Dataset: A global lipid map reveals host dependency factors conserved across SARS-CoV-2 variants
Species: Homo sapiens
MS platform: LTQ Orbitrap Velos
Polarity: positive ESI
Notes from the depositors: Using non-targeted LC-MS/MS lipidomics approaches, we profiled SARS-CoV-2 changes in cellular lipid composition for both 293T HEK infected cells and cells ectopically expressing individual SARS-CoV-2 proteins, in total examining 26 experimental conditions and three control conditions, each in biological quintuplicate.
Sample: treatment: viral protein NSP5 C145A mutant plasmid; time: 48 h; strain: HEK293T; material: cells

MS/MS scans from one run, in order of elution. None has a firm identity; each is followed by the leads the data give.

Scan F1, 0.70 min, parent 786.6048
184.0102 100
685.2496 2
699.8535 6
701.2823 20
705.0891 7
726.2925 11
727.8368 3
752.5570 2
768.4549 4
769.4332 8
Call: Ion formula probably C44H85NO8P+. This scan alone may not settle the call.

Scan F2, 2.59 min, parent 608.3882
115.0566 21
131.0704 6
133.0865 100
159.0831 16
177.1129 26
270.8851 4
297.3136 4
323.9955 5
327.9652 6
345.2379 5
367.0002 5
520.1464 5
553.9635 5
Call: [M+NH4]+ of C26H54O14, probably HO-PEG13-OH, OCCOCCOCCOCCOCCOCCOCCOCCOCCOCCOCCOCCOCCO. This scan alone may not settle the call.
Structure candidates for C26H54O14 [M+NH4]+, most likely first: 0.73 HO-PEG13-OH, OCCOCCOCCOCCOCCOCCOCCOCCOCCOCCOCCOCCOCCO; 0.27 other
Peaks: 131.0704 C6H11O3+; 133.0865 C6H13O3+; 177.1129 C8H17O4+

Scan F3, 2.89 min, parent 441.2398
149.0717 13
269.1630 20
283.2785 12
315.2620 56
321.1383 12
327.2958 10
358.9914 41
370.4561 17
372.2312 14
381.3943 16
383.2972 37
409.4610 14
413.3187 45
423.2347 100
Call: Ion formula probably C25H33N2O5+. Much of the strong signal is not assigned to this ion.
